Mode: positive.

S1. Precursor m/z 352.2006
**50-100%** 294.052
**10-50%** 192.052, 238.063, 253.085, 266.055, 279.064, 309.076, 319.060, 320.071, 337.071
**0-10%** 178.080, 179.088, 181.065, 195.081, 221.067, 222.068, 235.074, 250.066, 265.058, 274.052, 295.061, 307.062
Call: Composition C21H26N3O2+; not identified further. A better scan would help confirm this. Some main peaks are unassigned, so the spectrum may be mixed. Elutes at 4.5 min.

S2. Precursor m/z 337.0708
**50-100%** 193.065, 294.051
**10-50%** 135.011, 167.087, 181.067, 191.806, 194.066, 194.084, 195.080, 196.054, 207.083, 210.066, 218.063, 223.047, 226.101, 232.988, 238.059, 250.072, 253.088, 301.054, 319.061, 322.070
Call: Tentative composition C19H13O6+. A better scan would help confirm this. Elutes at 4.6 min.

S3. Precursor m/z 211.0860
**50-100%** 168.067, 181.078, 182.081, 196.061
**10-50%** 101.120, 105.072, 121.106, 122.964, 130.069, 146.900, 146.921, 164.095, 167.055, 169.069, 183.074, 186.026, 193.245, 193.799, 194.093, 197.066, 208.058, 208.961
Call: Likely formula C13H10N2O ([M+H]+, ion C13H11N2O+). Some main peaks are unassigned, so the spectrum may be mixed. Elutes at 4.4 min.

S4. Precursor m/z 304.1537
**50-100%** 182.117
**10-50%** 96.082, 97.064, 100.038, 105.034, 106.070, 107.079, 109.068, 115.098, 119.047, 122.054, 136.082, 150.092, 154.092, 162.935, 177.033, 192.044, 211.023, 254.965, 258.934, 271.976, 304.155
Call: [M+H]+ of C17H21NO4; best candidate, uncertain: Cocaine, COC(=O)C1C(OC(=O)c2ccccc2)CC2CCC1N2C. Some main peaks are unassigned, so the spectrum may be mixed. Elutes at 3.5 min.

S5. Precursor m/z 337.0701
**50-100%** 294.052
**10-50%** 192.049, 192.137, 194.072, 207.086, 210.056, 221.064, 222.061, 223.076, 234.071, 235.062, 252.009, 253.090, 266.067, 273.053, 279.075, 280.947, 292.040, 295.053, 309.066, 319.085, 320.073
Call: Tentative composition C19H13O6+. A better scan would help confirm this. Some main peaks are unassigned, so the spectrum may be mixed. Elutes at 4.5 min.

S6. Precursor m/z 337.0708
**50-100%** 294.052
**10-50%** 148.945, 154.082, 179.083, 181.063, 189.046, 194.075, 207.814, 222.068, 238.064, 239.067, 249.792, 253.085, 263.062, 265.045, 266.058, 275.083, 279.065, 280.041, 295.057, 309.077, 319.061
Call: Tentative composition C19H13O6+. Elutes at 4.6 min.
Ranked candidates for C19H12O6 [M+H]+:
Pachyrrhizin, COc1cc2c(cc1-c1cc3cc4ccoc4cc3oc1=O)OCO2 0.06
COc1cc(C)cc2c(=O)oc3c(c12)C(=O)c1cccc(O)c1C3=O 0.05
not listed 0.89
Peak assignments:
253.085 = C16H13O3+ (C3O3 lost)
279.065 = C17H11O4+ (C2H2O2 lost)
309.077 = C18H13O5+ (CO lost)
319.061 = C19H11O5+ (H2O lost)

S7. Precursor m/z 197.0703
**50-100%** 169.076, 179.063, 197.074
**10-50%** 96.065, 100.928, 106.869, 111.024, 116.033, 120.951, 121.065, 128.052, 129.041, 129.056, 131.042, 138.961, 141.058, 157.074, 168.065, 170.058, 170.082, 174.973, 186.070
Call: Likely formula C12H8N2O ([M+H]+, ion C12H9N2O+). Some main peaks are unassigned, so the spectrum may be mixed. Elutes at 4.6 min.

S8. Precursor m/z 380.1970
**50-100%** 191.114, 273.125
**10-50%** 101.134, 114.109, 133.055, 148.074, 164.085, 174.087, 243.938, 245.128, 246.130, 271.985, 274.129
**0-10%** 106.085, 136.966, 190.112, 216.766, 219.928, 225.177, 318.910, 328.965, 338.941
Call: [M+H]+ of C22H25N3O3; probably O=C(CCC(=O)N1CC2CC(C1)c1cccc(=O)n1C2)NCc1ccccc1 or a near isomer. Class: Lupin alkaloids. Elutes at 3.5 min.
Ranked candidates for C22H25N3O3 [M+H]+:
O=C(CCC(=O)N1CC2CC(C1)c1cccc(=O)n1C2)NCc1ccccc1 0.43
Cc1ccc(NC(=O)CCC(=O)N2CC3CC(C2)c2cccc(=O)n2C3)cc1 0.07
not listed 0.50
Peak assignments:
101.134 = C7H17+
106.085 = C4H12NO2+
148.074 = C4H10N3O3+
174.087 = C6H12N3O3+
245.128 = C14H17N2O2+
246.130 = C18H16N+

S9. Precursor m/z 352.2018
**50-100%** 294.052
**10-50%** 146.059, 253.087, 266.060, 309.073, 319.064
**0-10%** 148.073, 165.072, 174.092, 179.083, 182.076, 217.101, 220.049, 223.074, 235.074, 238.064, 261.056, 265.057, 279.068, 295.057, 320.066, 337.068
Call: Composition C21H26N3O2+; not identified further. A better scan would help confirm this. Some main peaks are unassigned, so the spectrum may be mixed. Elutes at 4.5 min.

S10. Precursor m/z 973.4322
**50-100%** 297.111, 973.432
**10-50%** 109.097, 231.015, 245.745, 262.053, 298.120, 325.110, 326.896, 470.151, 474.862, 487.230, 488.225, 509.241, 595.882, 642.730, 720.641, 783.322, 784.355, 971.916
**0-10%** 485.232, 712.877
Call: [2M+H]+ of C29H30N2O5; probably Cc1oc2c(C)c3oc(=O)c(CCC(=O)N4CC5CC(C4)c4cccc(=O)n4C5)c(C)c3cc2c1C or a near isomer. Class: Coumarins and derivatives. This ion alone may not settle the call. Elutes at 4.9 min.
Peak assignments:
298.120 = C16H16N3O3+
973.432 = precursor

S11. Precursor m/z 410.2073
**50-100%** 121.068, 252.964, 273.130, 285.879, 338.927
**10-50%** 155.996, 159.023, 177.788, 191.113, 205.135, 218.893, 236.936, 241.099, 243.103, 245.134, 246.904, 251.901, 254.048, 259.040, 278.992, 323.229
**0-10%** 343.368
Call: Tentative composition C23H28N3O4+. A better scan would help confirm this. Some main peaks are unassigned, so the spectrum may be mixed. Elutes at 3.9 min.

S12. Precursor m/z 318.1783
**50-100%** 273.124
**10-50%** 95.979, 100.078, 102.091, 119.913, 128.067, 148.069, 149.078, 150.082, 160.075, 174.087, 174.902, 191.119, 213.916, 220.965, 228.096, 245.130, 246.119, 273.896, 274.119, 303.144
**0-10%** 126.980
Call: Mass differences fit C2H7N to 273.124. Elutes at 3.2 min.

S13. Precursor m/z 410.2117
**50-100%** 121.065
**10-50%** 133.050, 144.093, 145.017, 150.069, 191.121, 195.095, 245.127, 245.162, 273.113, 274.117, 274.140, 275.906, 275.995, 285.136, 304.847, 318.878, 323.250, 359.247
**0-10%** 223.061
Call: Tentative composition C23H28N3O4+. A better scan would help confirm this. Elutes at 3.8 min.
Ranked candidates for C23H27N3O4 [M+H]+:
COc1ccccc1CNC(=O)CCC(=O)N1CC2CC(C1)c1cccc(=O)n1C2 0.13
COc1ccc(CNC(=O)CCC(=O)N2CC3CC(C2)c2cccc(=O)n2C3)cc1 0.06
not listed 0.81
Peak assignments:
121.065 = C8H9O+
133.050 = C5H9O4+
191.121 = C11H15N2O+
245.127 = C14H17N2O2+
273.113 = C16H17O4+

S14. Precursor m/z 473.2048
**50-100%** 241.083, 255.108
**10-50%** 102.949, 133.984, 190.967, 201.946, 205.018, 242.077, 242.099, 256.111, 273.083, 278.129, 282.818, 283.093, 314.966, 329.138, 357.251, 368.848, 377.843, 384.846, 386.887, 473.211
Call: Tentatively Cc1oc2cc3oc(=O)c(CCC(=O)N4CC5CC(C4)c4cccc(=O)n4C5)c(C)c3cc2c1C or a related isomer (C28H28N2O5, [M+H]+). Some main peaks are unassigned, so the spectrum may be mixed. Elutes at 4.9 min.

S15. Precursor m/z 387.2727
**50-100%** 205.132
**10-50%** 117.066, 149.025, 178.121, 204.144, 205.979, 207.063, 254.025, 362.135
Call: Composition C20H36N4NaO2+; not identified further. A better scan would help confirm this. Elutes at 4.0 min.

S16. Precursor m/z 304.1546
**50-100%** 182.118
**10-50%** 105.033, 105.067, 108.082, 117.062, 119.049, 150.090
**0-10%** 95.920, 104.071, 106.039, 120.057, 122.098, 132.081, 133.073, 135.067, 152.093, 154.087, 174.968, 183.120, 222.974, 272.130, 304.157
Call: [M+H]+ of C17H21NO4, probably Cocaine, COC(=O)C1C(OC(=O)c2ccccc2)CC2CCC1N2C. Class: Benzene and substituted derivatives. Elutes at 3.6 min.
Ranked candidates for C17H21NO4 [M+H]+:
Cocaine, COC(=O)C1C(OC(=O)c2ccccc2)CC2CCC1N2C 0.76
COC(=O)C1C2CC(CC1OC(=O)c1ccccc1)N(C)C2 0.04
COC(=O)C1CC(OC(=O)c2ccccc2)C2CCC1N2C 0.03
not listed 0.17
Peak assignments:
104.071 = C4H10NO2+
105.033 = C7H5O+ benzoyl
108.082 = C7H10N+
119.049 = C8H7O+
122.098 = C8H12N+
132.081 = C9H10N+
135.067 = C5H11O4+
154.087 = C8H12NO2+
182.118 = C10H16NO2+ (*C1CC2CCC(C1C(=O)OC)N2C)
272.130 = C16H18NO3+ (CH4O lost)
304.157 = precursor

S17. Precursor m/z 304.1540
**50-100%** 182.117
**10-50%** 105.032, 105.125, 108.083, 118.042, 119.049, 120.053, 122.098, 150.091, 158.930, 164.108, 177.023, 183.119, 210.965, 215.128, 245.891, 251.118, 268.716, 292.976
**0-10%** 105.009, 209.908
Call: Tentatively Cocaine, COC(=O)C1C(OC(=O)c2ccccc2)CC2CCC1N2C or a related isomer (C17H21NO4, [M+H]+). Class: Benzene and substituted derivatives. Elutes at 3.4 min.
Ranked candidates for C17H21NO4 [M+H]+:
Cocaine, COC(=O)C1C(OC(=O)c2ccccc2)CC2CCC1N2C 0.44
CCOC(=O)C1C2CCC(CC1OC(=O)c1ccccc1)N2 0.22
COC(=O)C1CC(OC(=O)c2ccccc2)C2CCC1N2C 0.06
not listed 0.28
Peak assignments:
108.083 = C7H10N+
119.049 = C8H7O+
122.098 = C8H12N+
150.091 = C9H12NO+
164.108 = C10H14NO+
182.117 = C10H16NO2+
215.128 = C11H19O4+ (C6H3N lost)

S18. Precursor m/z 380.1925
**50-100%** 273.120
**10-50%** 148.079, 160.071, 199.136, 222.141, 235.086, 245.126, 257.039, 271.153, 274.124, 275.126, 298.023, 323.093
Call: Tentative composition C22H26N3O3+. Some main peaks are unassigned, so the spectrum may be mixed. Elutes at 3.9 min.

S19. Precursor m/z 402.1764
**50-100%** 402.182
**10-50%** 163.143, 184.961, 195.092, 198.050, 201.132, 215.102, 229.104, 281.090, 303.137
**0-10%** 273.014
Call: Composition C22H25N3NaO3+; not identified further. This ion alone may not settle the call. Elutes at 3.5 min.

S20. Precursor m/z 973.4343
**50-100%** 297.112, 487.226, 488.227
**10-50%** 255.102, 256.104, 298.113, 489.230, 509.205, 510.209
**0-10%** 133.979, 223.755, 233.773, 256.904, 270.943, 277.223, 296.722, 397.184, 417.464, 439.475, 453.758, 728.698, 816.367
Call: [2M+H]+ of C29H30N2O5; probably Cc1oc2c(C)c3oc(=O)c(CCC(=O)N4CC5CC(C4)c4cccc(=O)n4C5)c(C)c3cc2c1C or a near isomer. Class: Coumarins and derivatives. This ion alone may not settle the call. Elutes at 5.2 min.
Peak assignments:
255.102 = C16H15O3+
277.223 = C12H29N4O3+

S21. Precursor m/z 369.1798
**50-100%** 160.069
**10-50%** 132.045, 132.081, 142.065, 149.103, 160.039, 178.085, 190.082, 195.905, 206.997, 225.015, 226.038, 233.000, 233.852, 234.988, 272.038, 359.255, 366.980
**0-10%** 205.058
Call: Composition C21H25N2O4+; not identified further. A better scan would help confirm this. Some main peaks are unassigned, so the spectrum may be mixed. Elutes at 3.7 min.

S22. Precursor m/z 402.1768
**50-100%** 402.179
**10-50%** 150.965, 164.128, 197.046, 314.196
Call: Composition C22H25N3NaO3+; not identified further. This ion alone may not settle the call. Elutes at 3.5 min.
Peak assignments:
164.128 = C7H18NO3+
402.179 = precursor

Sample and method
Acquired on: maXis
Sample metadata: material: natural product library compound MLS001075531; run type: standard; method: Bruker maXis qTOF, positive ESI, C18 reversed phase LC-MS/MS
Title: NIH Natural Products Library
